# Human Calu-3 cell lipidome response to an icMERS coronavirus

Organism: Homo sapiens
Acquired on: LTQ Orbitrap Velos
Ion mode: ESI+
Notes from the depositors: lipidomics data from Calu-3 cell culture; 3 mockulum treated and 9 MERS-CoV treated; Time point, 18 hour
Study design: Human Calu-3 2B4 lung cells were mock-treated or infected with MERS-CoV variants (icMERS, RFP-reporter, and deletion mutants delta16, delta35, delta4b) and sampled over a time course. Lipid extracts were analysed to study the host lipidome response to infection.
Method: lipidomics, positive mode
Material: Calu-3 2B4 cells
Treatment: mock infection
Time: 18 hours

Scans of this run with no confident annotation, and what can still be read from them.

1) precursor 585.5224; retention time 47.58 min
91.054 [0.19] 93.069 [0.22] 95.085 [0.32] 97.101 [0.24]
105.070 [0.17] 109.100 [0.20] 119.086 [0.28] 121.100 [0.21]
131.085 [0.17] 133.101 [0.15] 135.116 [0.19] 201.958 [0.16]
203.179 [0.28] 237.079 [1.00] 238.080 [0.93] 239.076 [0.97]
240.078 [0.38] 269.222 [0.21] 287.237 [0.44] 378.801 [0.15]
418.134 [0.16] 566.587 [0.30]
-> Tentative composition C39H69O3+. This scan alone may not settle the call.

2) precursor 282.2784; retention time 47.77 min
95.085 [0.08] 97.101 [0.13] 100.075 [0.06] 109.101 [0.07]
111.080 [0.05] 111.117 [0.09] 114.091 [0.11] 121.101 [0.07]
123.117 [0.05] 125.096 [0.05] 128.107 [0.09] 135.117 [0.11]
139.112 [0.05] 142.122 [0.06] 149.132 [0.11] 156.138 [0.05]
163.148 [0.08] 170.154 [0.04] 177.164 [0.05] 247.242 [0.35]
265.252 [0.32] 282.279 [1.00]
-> A weak lead: FA 18:1 amide, C18H35NO, [M+H]+. Confidence 0.61.
Fragment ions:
95.085 C7H11+ loss of C11H25NO
97.101 C7H13+ loss of C11H23NO
100.075 C5H10NO+ loss of C13H26
109.101 C8H13+ loss of C10H23NO
111.080 C7H11O+ loss of C11H25N
111.117 C8H15+ loss of C10H21NO
114.091 C6H12NO+ loss of C12H24
121.101 C9H13+ loss of C9H23NO
123.117 C9H15+ loss of C9H21NO
125.096 C8H13O+ loss of C10H23N
128.107 C7H14NO+ loss of C11H22
135.117 C10H15+ loss of C8H21NO
139.112 C9H15O+ loss of C9H21N
142.122 C8H16NO+ loss of C10H20
149.132 C11H17+ loss of C7H19NO
156.138 C9H18NO+ loss of C9H18
170.154 C10H20NO+ loss of C8H16
247.242 C18H31+ loss of H2O + NH3
265.252 C18H33O+ loss of NH3
282.279 precursor

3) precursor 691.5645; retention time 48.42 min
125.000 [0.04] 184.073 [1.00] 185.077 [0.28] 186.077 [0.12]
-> Likely inorganic or metal-containing ion. This scan alone may not settle the call. Confidence 0.78.

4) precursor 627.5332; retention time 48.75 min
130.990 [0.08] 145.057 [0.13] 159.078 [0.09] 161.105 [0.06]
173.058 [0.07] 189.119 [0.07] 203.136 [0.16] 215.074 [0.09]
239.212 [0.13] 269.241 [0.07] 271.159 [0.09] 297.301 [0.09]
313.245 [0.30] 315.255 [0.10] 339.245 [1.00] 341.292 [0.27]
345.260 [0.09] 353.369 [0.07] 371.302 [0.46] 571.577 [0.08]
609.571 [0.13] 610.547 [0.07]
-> Tentative composition C41H71O4+. This scan alone may not settle the call.

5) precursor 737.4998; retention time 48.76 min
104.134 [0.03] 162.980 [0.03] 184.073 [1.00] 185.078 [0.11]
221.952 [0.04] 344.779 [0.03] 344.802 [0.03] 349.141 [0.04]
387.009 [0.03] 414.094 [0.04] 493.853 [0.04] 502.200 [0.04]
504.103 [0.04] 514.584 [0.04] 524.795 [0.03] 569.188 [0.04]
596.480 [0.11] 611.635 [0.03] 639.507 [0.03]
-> Tentative composition C44H70N2O5P+. Another ion of the same compound would help confirm this. Confidence 0.58.
Fragment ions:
184.073 C5H15NO4P+

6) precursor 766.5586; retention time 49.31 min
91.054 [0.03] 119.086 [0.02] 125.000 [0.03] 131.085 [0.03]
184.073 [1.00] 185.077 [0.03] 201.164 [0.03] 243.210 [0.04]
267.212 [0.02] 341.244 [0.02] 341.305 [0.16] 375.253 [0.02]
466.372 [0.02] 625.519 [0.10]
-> Tentative composition C40H81NO10P+. This scan alone may not settle the call. Confidence 0.66.
Fragment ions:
184.073 C5H15NO4P+
341.305 C21H41O3+

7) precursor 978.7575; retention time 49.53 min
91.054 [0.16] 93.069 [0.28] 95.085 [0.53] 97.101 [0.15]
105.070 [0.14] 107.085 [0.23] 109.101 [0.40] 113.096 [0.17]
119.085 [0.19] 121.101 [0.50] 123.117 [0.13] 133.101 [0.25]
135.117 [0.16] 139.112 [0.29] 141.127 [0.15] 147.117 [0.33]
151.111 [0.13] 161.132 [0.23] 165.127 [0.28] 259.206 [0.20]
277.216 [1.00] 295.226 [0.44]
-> C57H104NO11+; most likely C57H100O11 as [M+NH4]+. No structure assigned. Likely class: Glycerolipids. Confidence 0.76.
Fragment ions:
91.054 C7H7+
93.069 C7H9+
95.085 C7H11+
97.101 C7H13+
105.070 C8H9+
107.085 C8H11+
109.101 C8H13+
113.096 C7H13O+
119.085 C9H11+
121.101 C9H13+
123.117 C9H15+
133.101 C10H13+
135.117 C10H15+
139.112 C9H15O+
141.127 C9H17O+
147.117 C11H15+
151.111 C10H15O+
161.132 C12H17+
165.127 C11H17O+
259.206 C18H27O+
277.216 C18H29O2+
295.226 C18H31O3+

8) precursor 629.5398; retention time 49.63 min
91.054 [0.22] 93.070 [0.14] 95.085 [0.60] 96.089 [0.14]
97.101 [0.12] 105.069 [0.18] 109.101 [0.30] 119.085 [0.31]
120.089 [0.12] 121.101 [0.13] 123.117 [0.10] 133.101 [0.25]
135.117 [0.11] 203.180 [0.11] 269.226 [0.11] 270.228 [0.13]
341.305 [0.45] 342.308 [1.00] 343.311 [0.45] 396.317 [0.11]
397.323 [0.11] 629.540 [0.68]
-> Tentative composition C41H71O4+. What was isolated is the M+2 isotope of that ion. Confidence 0.67.

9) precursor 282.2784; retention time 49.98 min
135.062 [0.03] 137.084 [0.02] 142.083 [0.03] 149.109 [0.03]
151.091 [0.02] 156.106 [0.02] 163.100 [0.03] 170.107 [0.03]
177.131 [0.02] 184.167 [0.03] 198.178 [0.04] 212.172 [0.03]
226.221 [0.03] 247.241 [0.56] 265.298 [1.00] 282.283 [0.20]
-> Tentative composition C18H36NO+. Some main peaks are unassigned, so the spectrum may be mixed.

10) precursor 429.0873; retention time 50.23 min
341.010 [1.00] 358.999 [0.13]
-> Likely siloxane background ion. This scan alone may not settle the call. Confidence 0.93.

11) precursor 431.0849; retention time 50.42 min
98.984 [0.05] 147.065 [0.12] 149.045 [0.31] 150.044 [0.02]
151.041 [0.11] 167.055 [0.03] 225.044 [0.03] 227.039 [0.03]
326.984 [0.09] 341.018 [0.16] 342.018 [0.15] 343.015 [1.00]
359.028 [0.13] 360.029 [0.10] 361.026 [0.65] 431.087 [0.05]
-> Likely metal adduct ion. Confidence 0.54.

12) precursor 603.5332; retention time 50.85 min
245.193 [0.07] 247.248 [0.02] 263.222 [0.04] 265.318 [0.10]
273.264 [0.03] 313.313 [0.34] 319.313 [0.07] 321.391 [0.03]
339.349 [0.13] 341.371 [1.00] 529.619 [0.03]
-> The ion is C39H71O4+. This scan alone may not settle the call.

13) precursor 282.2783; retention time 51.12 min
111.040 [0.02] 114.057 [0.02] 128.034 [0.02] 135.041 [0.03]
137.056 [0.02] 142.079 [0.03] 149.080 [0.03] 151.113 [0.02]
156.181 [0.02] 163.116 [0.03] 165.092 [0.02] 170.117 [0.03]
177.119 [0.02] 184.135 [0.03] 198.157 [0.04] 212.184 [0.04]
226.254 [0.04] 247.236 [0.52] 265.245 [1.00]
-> Tentative composition C18H36NO+. Some main peaks are unassigned, so the spectrum may be mixed.

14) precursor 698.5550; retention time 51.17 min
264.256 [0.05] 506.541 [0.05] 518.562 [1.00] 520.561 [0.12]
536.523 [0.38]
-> Likely inorganic or metal-containing ion. Confidence 0.80.

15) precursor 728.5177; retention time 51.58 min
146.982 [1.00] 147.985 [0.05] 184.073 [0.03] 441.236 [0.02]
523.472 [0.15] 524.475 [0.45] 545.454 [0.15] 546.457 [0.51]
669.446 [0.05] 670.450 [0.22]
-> C38H76NNaO8P+; most likely C38H76NO8P as [M+Na]+. No structure assigned. Confidence 0.86.
Fragment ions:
146.982 C2H5NaO4P+
523.472 C33H63O4+
669.446 C35H67NaO8P+ loss of C3H9N

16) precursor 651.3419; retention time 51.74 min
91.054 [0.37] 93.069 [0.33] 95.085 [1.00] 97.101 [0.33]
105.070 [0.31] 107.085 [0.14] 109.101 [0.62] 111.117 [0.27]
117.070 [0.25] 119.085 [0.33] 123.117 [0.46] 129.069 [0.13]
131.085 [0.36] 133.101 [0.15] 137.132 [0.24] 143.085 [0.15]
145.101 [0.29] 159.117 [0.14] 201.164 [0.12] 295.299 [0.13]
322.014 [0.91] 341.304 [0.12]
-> Small ions: 159.117 C12H15+, 145.101 C11H13+, 143.085 C11H11+, 137.132 C10H17+, 133.101 C10H13+, 131.085 C10H11+, 129.069 C10H9+, 123.117 C9H15+, 119.085 C9H11+, 117.070 C9H9+, 111.117 C8H15+, 109.101 C8H13+, 107.085 C8H11+, 105.070 C8H9+, 97.101 C7H13+, 95.085 C7H11+, 93.069 C7H9+, 91.054 C7H7+. Often a marker: 91.054 (benzyl or tropylium); isomers are possible. Formula candidates: C40H47N2O6+ (score 0.14, explains 100%).

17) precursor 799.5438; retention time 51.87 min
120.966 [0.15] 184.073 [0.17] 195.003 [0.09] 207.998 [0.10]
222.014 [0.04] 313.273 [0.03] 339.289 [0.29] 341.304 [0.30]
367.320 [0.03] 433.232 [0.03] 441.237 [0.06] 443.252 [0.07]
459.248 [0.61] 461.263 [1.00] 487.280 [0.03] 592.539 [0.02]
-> Tentative composition C42H81NaO10P+.
Fragment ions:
184.073 C9H12O4+•
195.003 C3H9NaO6P+
339.289 C21H39O3+
341.304 C21H41O3+
441.237 C21H39NaO6P+
443.252 C21H41NaO6P+

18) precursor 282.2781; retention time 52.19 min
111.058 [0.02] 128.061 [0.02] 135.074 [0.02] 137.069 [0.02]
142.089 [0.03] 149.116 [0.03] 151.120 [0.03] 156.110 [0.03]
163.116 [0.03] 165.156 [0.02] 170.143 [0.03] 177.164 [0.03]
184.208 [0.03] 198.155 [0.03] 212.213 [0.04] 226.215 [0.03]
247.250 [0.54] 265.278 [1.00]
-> The ion is C18H36NO+. This scan alone may not settle the call.

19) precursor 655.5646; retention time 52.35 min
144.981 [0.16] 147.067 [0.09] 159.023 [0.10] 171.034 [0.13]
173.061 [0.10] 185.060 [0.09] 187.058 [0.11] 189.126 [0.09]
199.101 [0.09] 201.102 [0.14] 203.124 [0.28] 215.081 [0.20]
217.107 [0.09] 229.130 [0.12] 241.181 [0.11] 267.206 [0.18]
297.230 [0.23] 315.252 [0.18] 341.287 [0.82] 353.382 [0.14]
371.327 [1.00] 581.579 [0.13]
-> The ion is C43H75O4+. This scan alone may not settle the call.

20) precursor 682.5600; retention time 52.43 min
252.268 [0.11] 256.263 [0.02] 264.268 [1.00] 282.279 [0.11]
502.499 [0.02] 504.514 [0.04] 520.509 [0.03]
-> Probably HexCer 34:1;O2, C40H77NO8, as [M+H-H2O]+. Confidence 0.81.
Fragment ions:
252.268 C17H34N+
264.268 C18H34N+
282.279 C18H36NO+

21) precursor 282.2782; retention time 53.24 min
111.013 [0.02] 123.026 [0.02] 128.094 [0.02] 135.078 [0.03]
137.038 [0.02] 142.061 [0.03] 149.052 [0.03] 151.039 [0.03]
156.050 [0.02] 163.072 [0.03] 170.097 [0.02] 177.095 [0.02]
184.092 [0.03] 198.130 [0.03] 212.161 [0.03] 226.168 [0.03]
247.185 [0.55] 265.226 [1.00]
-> Tentative composition C18H36NO+. Some main peaks are unassigned, so the spectrum may be mixed.

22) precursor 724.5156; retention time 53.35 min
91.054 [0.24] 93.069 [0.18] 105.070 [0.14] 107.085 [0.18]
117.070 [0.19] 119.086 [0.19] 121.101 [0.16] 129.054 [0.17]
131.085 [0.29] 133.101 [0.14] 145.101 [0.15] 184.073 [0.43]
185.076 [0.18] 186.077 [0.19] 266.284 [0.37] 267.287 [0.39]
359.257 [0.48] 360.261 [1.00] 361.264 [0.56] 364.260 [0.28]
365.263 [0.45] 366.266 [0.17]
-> Tentative composition C41H73NO7P+. What was isolated is the M+2 isotope of that ion. Confidence 0.90.
